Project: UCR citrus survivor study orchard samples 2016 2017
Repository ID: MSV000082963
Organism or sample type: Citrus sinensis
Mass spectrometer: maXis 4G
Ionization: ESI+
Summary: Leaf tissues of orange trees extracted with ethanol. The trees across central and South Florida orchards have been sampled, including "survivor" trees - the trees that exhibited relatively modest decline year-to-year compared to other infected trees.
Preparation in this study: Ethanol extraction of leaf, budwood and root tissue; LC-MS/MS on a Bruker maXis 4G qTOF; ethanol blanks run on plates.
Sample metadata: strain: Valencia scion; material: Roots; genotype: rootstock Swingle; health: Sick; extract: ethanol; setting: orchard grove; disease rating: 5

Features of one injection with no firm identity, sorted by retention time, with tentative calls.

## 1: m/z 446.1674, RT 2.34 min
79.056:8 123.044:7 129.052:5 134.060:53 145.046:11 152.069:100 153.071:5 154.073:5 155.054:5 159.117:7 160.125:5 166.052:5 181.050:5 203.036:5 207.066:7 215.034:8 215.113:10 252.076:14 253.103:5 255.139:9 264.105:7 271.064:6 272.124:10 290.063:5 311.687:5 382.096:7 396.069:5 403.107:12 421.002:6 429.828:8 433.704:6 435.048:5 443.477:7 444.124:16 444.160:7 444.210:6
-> Likely formula C19H27NO11 ([M+H]+, ion C19H28NO11+). This scan alone may not settle the call.
Annotated peaks: 123.044 C7H7O2+; 134.060 C8H8NO+; 152.069 C8H10NO2+; 155.054 C4H11O6+; 159.117 C12H15+; 181.050 C9H9O4+; 207.066 C11H11O4+; 215.034 C12H7O4+; 255.139 C17H19O2+; 264.105 C10H18NO7+; 271.064 C8H15O10+
Possible structures for C19H27NO11 [M+H]+ (probability): Lucuminamide, NC(=O)C(OC1OC(COC2OCC(O)C(O)C2O)C(O)C(O)C1O)c1ccccc1 0.06; CNc1ccccc1C(=O)OC1OC(COC2OCC(O)C(O)C2O)C(O)C(O)C1O (in silico) 0.04; CNc1ccccc1C(=O)OC1OC(COC2OCC(O)(CO)C2O)C(O)C(O)C1O (in silico) 0.03; other 0.87

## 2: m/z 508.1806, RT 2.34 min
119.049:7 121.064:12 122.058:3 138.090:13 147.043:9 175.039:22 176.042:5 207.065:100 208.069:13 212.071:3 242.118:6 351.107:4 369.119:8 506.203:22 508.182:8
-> Likely formula C24H29NO11 ([M+H]+, ion C24H30NO11+). This scan alone may not settle the call.
Annotated peaks: 119.049 C8H7O+; 121.064 C8H9O+; 138.090 C8H12NO+; 147.043 C9H7O2+; 175.039 C10H7O3+; 207.065 C11H11O4+; 242.118 C15H16NO2+; 351.107 C17H19O8+; 508.182 C24H30NO11+ precursor

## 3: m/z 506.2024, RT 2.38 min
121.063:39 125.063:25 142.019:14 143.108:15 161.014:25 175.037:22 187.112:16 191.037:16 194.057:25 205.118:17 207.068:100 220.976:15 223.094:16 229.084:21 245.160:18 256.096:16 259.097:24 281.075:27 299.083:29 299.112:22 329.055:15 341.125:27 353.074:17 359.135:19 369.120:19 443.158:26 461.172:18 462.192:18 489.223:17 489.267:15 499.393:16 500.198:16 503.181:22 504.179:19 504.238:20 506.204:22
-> Best ion formula, uncertain: C25H32NO10+. This scan alone may not settle the call.
Annotated peaks: 121.063 C8H9O+; 143.108 C8H15O2+; 175.037 C10H7O3+; 187.112 C13H15O+; 229.084 C14H13O3+; 256.096 C15H14NO3+; 259.097 C15H15O4+; 299.112 C14H19O7+; 506.204 C25H32NO10+ precursor

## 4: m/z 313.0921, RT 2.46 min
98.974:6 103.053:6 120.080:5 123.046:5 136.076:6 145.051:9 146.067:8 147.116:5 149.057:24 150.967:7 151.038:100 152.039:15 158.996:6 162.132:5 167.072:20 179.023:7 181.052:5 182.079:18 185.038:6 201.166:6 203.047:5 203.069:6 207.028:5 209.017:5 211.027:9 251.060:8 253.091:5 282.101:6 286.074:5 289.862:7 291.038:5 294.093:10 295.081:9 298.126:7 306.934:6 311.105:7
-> Best ion formula, uncertain: C14H17O8+. This scan alone may not settle the call.
Annotated peaks: 103.053 C8H7+; 147.116 C11H15+; 151.038 C8H7O3+; 203.069 C12H11O3+; 207.028 C10H7O5+; 295.081 C14H15O7+

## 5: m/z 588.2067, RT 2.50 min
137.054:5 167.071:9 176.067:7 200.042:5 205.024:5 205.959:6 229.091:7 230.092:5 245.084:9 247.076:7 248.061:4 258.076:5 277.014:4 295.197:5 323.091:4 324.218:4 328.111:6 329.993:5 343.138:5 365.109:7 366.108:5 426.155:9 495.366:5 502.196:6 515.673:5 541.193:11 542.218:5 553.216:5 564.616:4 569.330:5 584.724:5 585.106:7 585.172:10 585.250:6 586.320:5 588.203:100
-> Likely formula C27H35NO12 ([M+Na]+, ion C27H35NNaO12+). Another ion of the same compound would help confirm this.
Annotated peaks: 167.071 C9H11O3+; 176.067 C8H11NNaO2+; 229.091 C7H17O8+; 230.092 C15H13NNa+; 248.061 C5H14NO10+; 258.076 C14H12NO4+; 324.218 C18H30NO4+; 588.203 C27H35NNaO12+ precursor

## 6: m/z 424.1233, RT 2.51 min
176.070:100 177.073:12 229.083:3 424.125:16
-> Likely formula C19H21NO10 ([M+H]+, ion C19H22NO10+).
Annotated peaks: 176.070 C10H10NO2+; 424.125 C19H22NO10+ precursor
Possible structures for C19H21NO10 [M+H]+ (probability): Cn1c(=O)cc(OC2OC(COC(=O)CC(=O)O)C(O)C(O)C2O)c2ccccc21 (in silico) 0.14; other 0.86

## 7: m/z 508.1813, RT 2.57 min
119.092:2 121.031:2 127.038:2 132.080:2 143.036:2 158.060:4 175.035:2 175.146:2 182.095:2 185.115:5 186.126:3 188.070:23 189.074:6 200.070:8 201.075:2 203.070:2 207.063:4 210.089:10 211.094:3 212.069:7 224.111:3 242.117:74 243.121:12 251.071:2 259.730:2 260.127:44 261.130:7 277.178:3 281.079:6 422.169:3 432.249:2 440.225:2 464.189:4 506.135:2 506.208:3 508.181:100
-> Likely formula C24H29NO11 ([M+H]+, ion C24H30NO11+).
Annotated peaks: 158.060 C10H8NO+; 188.070 C11H10NO2+; 200.070 C12H10NO2+; 207.063 C11H11O4+; 210.089 C14H12NO+; 212.069 C13H10NO2+; 242.117 C15H16NO2+; 260.127 C15H18NO3+; 277.178 C17H25O3+; 281.079 C17H13O4+; 464.189 C23H30NO9+; 508.181 C24H30NO11+ precursor

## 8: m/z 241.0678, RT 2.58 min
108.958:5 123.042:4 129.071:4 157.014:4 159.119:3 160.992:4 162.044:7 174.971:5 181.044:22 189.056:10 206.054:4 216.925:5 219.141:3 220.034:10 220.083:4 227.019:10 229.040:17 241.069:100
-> Best ion formula, uncertain: C9H14NaO6+. This scan alone may not settle the call.
